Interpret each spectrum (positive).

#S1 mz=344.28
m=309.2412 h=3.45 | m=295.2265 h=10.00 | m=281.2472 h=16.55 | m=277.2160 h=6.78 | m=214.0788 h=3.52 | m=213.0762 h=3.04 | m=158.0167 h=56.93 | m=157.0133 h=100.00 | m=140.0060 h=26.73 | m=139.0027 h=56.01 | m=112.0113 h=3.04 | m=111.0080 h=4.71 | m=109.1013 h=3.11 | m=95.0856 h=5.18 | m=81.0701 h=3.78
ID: Fragments with one fitting formula: 95.0856 C7H11+. No confident formula. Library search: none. It comes off at 10.6 min.

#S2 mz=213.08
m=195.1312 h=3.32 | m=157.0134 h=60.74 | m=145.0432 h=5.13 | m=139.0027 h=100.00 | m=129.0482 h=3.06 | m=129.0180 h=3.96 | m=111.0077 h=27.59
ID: No confident formula. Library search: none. It comes off at 10.8 min.

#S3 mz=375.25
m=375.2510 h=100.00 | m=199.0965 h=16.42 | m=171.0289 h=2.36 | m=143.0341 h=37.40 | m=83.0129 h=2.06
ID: Fragments with one fitting formula: 143.0341 C6H7O4+, 83.0129 C4H3O2+. No confident formula. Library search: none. It comes off at 10.7 min.

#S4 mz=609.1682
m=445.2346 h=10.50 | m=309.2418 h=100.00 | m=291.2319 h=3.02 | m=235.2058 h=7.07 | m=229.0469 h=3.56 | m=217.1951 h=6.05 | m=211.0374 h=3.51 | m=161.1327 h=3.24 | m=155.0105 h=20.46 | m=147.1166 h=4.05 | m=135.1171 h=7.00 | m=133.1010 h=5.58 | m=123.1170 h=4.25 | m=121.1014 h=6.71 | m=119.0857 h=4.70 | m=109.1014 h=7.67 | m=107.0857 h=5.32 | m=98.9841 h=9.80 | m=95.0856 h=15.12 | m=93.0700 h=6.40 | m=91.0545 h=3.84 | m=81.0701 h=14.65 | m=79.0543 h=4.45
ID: Fragments with one fitting formula: 135.1171 C10H15+, 133.1010 C10H13+, 121.1014 C9H13+, 109.1014 C8H13+, 107.0857 C8H11+, 95.0856 C7H11+, 93.0700 C7H9+, 81.0701 C6H9+. No confident formula. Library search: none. It comes off at 10.7 min.

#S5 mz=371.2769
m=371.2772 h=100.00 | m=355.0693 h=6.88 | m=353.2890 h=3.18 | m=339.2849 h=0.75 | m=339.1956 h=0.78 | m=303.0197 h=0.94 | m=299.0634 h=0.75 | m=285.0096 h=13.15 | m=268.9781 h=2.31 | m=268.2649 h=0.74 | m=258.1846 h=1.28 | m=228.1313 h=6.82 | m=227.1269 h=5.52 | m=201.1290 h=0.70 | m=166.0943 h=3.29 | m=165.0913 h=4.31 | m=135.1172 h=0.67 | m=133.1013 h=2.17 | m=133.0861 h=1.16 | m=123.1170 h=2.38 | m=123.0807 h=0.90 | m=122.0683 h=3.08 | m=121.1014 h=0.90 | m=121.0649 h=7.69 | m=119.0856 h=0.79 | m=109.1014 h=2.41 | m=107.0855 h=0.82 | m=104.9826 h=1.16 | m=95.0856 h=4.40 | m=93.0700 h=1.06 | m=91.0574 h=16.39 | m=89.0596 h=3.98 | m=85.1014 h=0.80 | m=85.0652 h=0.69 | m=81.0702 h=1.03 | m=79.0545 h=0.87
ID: Fragments with one fitting formula: 133.1013 C10H13+, 133.0861 C6H13O3+, 123.1170 C9H15+, 123.0807 C8H11O+, 121.1014 C9H13+, 121.0649 C8H9O+, 109.1014 C8H13+, 95.0856 C7H11+, 93.0700 C7H9+, 89.0596 C4H9O2+, 81.0702 C6H9+, 79.0545 C6H7+. No confident formula. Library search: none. It comes off at 10.6 min.

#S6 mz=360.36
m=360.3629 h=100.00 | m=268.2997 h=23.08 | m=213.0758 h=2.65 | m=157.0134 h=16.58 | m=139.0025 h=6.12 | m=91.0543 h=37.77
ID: Fragments with one fitting formula: 157.0134 C6H5O5+, 91.0543 C7H7+. No confident formula. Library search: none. It comes off at 10.7 min.

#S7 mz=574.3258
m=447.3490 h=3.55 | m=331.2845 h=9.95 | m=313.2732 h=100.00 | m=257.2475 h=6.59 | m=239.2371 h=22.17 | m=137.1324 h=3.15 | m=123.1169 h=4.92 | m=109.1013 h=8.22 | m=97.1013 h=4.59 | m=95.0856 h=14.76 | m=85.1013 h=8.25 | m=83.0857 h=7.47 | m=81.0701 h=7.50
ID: Fragments with one fitting formula: 109.1013 C8H13+, 95.0856 C7H11+, 85.1013 C6H13+, 83.0857 C6H11+, 81.0701 C6H9+. No confident formula. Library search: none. It comes off at 10.7 min.

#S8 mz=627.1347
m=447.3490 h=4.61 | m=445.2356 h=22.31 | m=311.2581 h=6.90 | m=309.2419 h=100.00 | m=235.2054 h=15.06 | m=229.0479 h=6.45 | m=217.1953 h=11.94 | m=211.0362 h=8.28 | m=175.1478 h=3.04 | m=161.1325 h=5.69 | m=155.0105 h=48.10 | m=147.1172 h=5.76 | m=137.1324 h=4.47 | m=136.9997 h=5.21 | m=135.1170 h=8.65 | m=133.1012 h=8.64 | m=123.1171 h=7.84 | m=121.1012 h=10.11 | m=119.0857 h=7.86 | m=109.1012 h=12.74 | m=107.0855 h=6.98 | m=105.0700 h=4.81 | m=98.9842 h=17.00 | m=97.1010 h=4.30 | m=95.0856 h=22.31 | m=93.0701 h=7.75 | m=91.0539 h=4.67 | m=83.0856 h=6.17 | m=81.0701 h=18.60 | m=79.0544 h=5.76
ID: Fragments with one fitting formula: 161.1325 C12H17+, 147.1172 C11H15+, 135.1170 C10H15+, 133.1012 C10H13+, 123.1171 C9H15+, 121.1012 C9H13+, 119.0857 C9H11+, 109.1012 C8H13+, 107.0855 C8H11+, 95.0856 C7H11+, 93.0701 C7H9+, 83.0856 C6H11+, 81.0701 C6H9+, 79.0544 C6H7+. No confident formula. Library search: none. It comes off at 10.7 min.

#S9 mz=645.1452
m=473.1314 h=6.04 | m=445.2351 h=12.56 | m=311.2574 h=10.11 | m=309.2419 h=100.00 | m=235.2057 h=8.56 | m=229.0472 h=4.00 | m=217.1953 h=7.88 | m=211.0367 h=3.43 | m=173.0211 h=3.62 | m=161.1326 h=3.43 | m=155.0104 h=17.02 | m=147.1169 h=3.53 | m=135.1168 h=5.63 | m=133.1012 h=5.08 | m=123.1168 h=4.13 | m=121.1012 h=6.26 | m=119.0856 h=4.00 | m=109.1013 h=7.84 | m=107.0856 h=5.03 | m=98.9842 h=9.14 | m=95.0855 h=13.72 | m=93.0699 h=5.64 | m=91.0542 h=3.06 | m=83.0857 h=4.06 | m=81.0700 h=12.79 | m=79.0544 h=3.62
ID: Fragments with one fitting formula: 135.1168 C10H15+, 133.1012 C10H13+, 121.1012 C9H13+, 109.1013 C8H13+, 107.0856 C8H11+, 95.0855 C7H11+, 93.0699 C7H9+, 81.0700 C6H9+. No confident formula. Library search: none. It comes off at 10.7 min.

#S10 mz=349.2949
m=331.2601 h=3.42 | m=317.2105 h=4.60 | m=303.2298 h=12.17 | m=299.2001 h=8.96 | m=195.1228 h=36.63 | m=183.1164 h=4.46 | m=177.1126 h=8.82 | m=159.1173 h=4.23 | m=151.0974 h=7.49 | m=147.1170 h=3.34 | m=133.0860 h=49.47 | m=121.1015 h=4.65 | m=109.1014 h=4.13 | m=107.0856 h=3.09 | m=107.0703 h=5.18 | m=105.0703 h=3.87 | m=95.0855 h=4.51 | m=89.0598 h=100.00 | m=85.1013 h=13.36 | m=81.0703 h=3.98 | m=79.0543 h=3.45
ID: Fragments with one fitting formula: 133.0860 C6H13O3+, 107.0703 C4H11O3+, 89.0598 C4H9O2+, 85.1013 C6H13+. No confident formula. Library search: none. It comes off at 10.6 min.

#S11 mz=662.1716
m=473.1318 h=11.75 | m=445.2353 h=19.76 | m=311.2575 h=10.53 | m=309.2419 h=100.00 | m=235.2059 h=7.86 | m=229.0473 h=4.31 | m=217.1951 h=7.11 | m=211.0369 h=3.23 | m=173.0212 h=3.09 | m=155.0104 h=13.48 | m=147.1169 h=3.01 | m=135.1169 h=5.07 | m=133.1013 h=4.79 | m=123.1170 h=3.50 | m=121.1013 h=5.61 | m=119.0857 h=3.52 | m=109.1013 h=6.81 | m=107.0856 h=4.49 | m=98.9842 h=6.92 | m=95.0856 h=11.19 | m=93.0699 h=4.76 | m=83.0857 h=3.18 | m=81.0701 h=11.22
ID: Fragments with one fitting formula: 135.1169 C10H15+, 121.1013 C9H13+, 109.1013 C8H13+, 95.0856 C7H11+, 81.0701 C6H9+. No confident formula. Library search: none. It comes off at 10.7 min.

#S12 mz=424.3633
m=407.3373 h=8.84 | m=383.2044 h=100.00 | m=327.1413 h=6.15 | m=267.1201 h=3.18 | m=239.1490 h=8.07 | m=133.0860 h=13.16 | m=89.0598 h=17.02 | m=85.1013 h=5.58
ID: Fragments with one fitting formula: 133.0860 C6H13O3+, 89.0598 C4H9O2+, 85.1013 C6H13+. No confident formula. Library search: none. It comes off at 10.6 min.

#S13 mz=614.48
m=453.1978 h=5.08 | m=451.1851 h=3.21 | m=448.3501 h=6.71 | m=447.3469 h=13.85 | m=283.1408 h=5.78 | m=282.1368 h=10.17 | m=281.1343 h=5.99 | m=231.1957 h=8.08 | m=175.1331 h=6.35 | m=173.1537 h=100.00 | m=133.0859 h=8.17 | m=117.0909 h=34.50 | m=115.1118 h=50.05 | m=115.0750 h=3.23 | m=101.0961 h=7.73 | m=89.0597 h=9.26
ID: Fragments with one fitting formula: 173.1537 C10H21O2+, 133.0859 C6H13O3+, 117.0909 C6H13O2+, 115.1118 C7H15O+, 101.0961 C6H13O+, 89.0597 C4H9O2+. No confident formula. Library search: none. It comes off at 10.7 min.

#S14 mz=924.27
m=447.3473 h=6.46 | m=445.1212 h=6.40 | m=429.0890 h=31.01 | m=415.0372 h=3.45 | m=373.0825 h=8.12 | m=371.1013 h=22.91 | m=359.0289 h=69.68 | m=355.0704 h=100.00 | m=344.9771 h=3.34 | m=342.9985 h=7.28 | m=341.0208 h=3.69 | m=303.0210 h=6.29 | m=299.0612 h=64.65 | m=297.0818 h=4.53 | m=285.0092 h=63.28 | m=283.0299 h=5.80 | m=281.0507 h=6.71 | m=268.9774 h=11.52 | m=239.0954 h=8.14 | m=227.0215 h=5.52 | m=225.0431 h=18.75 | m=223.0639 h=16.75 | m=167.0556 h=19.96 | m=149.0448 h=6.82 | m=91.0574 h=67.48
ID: Reads as siloxane background ion. It comes off at 10.7 min.

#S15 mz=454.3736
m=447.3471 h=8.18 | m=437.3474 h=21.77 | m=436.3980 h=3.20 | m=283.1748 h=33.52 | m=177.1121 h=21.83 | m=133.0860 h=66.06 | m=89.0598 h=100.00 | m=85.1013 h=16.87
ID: Fragments with one fitting formula: 133.0860 C6H13O3+, 89.0598 C4H9O2+, 85.1013 C6H13+. No confident formula. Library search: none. It comes off at 10.6 min.

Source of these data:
Source given for the study: environmental samples
Acquired on: Q Exactive
Study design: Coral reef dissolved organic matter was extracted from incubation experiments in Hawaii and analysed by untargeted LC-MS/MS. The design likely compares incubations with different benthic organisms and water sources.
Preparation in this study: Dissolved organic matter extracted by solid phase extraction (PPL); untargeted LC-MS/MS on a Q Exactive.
Extract: solid phase extraction PPL
Setting: coral reef incubation experiment
Material: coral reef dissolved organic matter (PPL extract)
Dataset: Coral reef DOM - REACTOME Hawaii 2017
